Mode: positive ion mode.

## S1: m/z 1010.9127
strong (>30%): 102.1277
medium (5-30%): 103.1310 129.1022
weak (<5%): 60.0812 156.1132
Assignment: Best ion formula, uncertain: C65H120NO6+. Retention 24.3 min. CE 27.5.

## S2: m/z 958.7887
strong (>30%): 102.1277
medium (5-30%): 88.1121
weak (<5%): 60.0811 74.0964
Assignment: By mass alone: 102.1277 C6H16N+, 88.1121 C5H14N+. The spectrum may be mixed. Retention 24.4 min. CE 27.5.

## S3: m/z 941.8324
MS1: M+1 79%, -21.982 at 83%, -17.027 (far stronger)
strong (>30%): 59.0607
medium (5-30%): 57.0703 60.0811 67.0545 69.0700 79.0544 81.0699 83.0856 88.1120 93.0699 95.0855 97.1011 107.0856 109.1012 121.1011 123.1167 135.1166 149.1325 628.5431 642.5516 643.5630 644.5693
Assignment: Ion formula C60H110NO6+; adduct and structure open. Likely class: Glycerolipids. The selected precursor is its M+1 isotope peak. Retention 24.4 min. CE 27.5.

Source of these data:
Instrument: Thermo Q Exactive Orbitrap
Sample: method: positive mode; run type: pooled QC; genotype: WT; chromatography: Reversed phase; Imtakt Cadenza CD-C18 (150 x 2.1mm, 3um); material: Heart; sample source: Heart
Dataset: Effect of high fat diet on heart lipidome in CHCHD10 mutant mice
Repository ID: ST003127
